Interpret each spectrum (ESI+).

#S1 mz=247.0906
strong (>30%): 86.059 [C4H8NO+] 124.085 132.065 [C5H10NO3+] 148.085 160.059 [C6H10NO4+ loss of C3H5NO2]
medium (5-30%): 98.080 99.091 [C5H11N2+] 114.052 133.067 203.138
Annotation: Likely formula C9H14N2O6 ([M+H]+, ion C9H15N2O6+). Likely class: Carboxylic acids and derivatives. Confidence 0.72.
Candidates, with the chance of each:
  O=C(O)CN(CO)CCN(CC(=O)O)CC(=O)O as [M+H-H2O]+ (0.17)
  O=C(O)CN(CCN1COC(=O)C1)CC(=O)O as [M+H]+ (in silico) (0.11)
  C=[N+](CCN(CC(=O)O)CC(=O)O)CC(=O)O as [M]+ (0.04)
  something else (0.68)

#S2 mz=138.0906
strong (>30%): 121.088 138.091 [precursor]
medium (5-30%): 43.018 [C2H3O+ loss of C6H9N] 94.064 [C6H8N+ loss of C2H4O] 95.073 106.065 [C7H8N+ loss of CH4O] 110.098 [C7H12N+ loss of CO]
weak (<5%): 94.040 96.078 117.966
Annotation: Likely formula C8H11NO ([M+H]+, ion C8H12NO+). Confidence 0.72.
Candidates, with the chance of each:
  2,4,6-Trimethylpyridine 1-oxide, Cc1cc(C)[n+]([O-])c(C)c1 as [M+H]+ (0.25)
  1-hydroxy-2,4,5-trimethylpyridin-1-ium, Cc1cc(C)[n+](O)cc1C as [M]+ (0.13)
  1-hydroxy-2,3,6-trimethylpyridin-1-ium, Cc1ccc(C)[n+](O)c1C as [M]+ (0.09)
  1-hydroxy-2,3,4-trimethylpyridin-1-ium, Cc1cc[n+](O)c(C)c1C as [M]+ (0.07)
  2,3,5-trimethyl-1-oxidopyridin-1-ium, Cc1cc(C)c(C)[n+]([O-])c1 as [M+H]+ (0.04)
  something else (0.42)

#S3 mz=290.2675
strong (>30%): 242.246 [C15H32NO+ loss of CH4O2] 290.268 [precursor]
medium (5-30%): 56.050 [C3H6N+] 57.070 [C4H9+] 71.087 [C5H11+] 88.075 [C4H10NO+] 118.087 [C5H12NO2+] 122.081 [C4H12NO3+] 130.050 139.109
Annotation: Tentative composition C16H36NO3+. Confidence 0.86.
Candidates, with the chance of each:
  16-hydroxypalmitic acid, O=C(O)CCCCCCCCCCCCCCCO as [M+NH4]+ (0.19)
  N,N-bis(2-hydroxyethyl)dodecan-1-amine oxide, CCCCCCCCCCCC[N+]([O-])(CCO)CCO as [M+H]+ (0.07)
  1-[bis(2-hydroxyethyl)amino]dodecan-1-ol, CCCCCCCCCCCC(O)N(CCO)CCO as [M+H]+ (0.05)
  something else (0.69)

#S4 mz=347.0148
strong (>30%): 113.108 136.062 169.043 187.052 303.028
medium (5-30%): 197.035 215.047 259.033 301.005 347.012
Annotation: Losses from the precursor: CO2 to 303.028. Fragments with one fitting formula: 113.108 C6H13N2+. No confident formula. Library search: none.

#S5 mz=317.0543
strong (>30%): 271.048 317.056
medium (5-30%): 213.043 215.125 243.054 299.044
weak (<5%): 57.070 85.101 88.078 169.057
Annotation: Losses from the precursor: H2O to 299.044, CH2O2 to 271.048, C2H2O3 to 243.054. Fragments with one fitting formula: 85.101 C6H13+, 57.070 C4H9+. Tentative formulas, best first: C10H13N4O6S+, score 0.49; C13H14N2NaO4S+, score 0.14. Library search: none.

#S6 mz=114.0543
strong (>30%): 56.050 [C3H6N+ loss of C2H2O2]
medium (5-30%): 41.039 [C3H5+ loss of C2H3NO2] 57.032 [C3H5O+ loss of C2H3NO] 58.029 [C2H4NO+ loss of C3H4O] 59.012 [C2H3O2+ loss of C3H5N] 59.049 [C3H7O+ loss of C2HNO]
Annotation: Likely formula C5H7NO2 ([M+H]+, ion C5H8NO2+). Confidence 0.85.
Candidates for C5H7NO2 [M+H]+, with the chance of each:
  N-Methylsuccinimide, CN1C(=O)CCC1=O (0.34)
  2-ethylidene-1,3-oxazolidin-4-one, CC=C1NC(=O)CO1 (0.03)
  something else (0.63)

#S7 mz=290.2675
strong (>30%): 56.050 [C3H6N+] 242.247 [C15H32NO+ loss of CH4O2] 290.268 [precursor]
medium (5-30%): 44.050 [C2H6N+] 57.071 [C4H9+] 74.059 [C3H8NO+] 84.043 [C4H6NO+] 84.960 104.070 [C4H10NO2+] 232.106
Annotation: Likely formula C16H35NO3 ([M+H]+, ion C16H36NO3+). Confidence 0.72.

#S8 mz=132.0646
strong (>30%): 42.034 [C2H4N+ loss of C3H6O3] 45.035 [C2H5O+ loss of C3H5NO2] 56.050 [C3H6N+ loss of C2H4O3] 62.929 74.060 [C3H8NO+ loss of C2H2O2] 103.955
medium (5-30%): 43.018 [C2H3O+ loss of C3H7NO2] 54.033 [C3H4N+ loss of C2H6O3] 58.066 [C3H8N+ loss of C2H2O3] 60.045 [C2H6NO+ loss of C3H4O2]
Annotation: Likely formula C5H9NO3 ([M+H]+, ion C5H10NO3+). Confidence 0.88.
Candidates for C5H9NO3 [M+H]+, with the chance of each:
  3-(2-hydroxyethyl)-1,3-oxazolidin-5-one, O=C1CN(CCO)CO1 (0.06)
  2-(1,3-oxazolidin-3-yl)acetic acid, O=C(O)CN1CCOC1 (0.06)
  something else (0.88)

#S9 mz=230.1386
strong (>30%): 230.139 [precursor]
medium (5-30%): 62.060 66.034 [C4H4N+] 72.088 83.055 107.059 [C6H7N2+] 124.086 [C6H10N3+] 149.081 [C7H9N4+ loss of C5H7N] 162.102 [C9H12N3+ loss of C3H4N2] 189.113 [C10H13N4+ loss of C2H3N]
Annotation: Tentative composition C12H16N5+. Confidence 0.61.

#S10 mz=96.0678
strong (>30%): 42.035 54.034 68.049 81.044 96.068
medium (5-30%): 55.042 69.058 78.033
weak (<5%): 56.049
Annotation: Losses from the precursor: HCN to 69.058. Fragments with one fitting formula: 54.034 C3H4N+, 42.035 C2H4N+. No confident formula. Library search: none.

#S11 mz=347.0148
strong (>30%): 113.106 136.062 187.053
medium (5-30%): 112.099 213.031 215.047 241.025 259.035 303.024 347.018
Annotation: Losses from the precursor: CO2 to 303.024. Fragments with one fitting formula: 113.106 C6H13N2+. No confident formula. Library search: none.

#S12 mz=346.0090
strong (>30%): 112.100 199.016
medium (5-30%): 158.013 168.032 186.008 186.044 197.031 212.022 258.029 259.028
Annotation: No confident formula. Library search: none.

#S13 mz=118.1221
strong (>30%): 58.066 [C3H8N+ loss of C3H8O] 59.073
medium (5-30%): 44.050 [C2H6N+ loss of C4H10O] 45.033 [C2H5O+ loss of C4H11N] 72.081 [C4H10N+ loss of C2H6O] 100.112 [C6H14N+ loss of H2O] 118.122 [precursor]
weak (<5%): 46.065 [C2H8N+ loss of C4H8O] 72.939 74.096
Annotation: [M+H]+ of C6H15NO, probably N,N-Diethylethanolamine, CCN(CC)CCO. Likely class: Organonitrogen compounds. Confidence 0.80.
Candidates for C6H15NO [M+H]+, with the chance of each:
  N,N-Diethylethanolamine, CCN(CC)CCO (0.80)
  something else (0.20)

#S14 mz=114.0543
strong (>30%): 56.050 [C3H6N+ loss of C2H2O2]
medium (5-30%): 41.039 [C3H5+ loss of C2H3NO2] 42.034 [C2H4N+ loss of C3H4O2] 59.013 [C2H3O2+ loss of C3H5N] 86.060 [C4H8NO+ loss of CO] 114.055 [precursor]
weak (<5%): 55.042 56.076
Annotation: Likely formula C5H7NO2 ([M+H]+, ion C5H8NO2+). Confidence 0.86.
Candidates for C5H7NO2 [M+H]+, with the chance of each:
  N-Methylsuccinimide, CN1C(=O)CCC1=O (0.18)
  2-ethylidene-1,3-oxazolidin-4-one, CC=C1NC(=O)CO1 (0.03)
  something else (0.79)

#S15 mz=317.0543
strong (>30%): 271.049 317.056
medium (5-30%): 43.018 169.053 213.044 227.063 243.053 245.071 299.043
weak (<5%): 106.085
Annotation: Losses from the precursor: H2O to 299.043, CH2O2 to 271.049. Tentative formulas, best first: C10H13N4O6S+, score 0.55; C12H14ClN2O6+, score 0.09. The first would be C10H12N4O6S as [M+H]+. Under C10H13N4O6S+: peaks explained: 299.043 C10H11N4O5S+, 271.049 C9H11N4O4S+, 245.071 C8H13N4O3S+, 243.053 C8H11N4O3S+, 43.018 C2H3O+. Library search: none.

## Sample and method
Organism: Homo sapiens
MS platform: 6545 Q-TOF LC/MS
Study: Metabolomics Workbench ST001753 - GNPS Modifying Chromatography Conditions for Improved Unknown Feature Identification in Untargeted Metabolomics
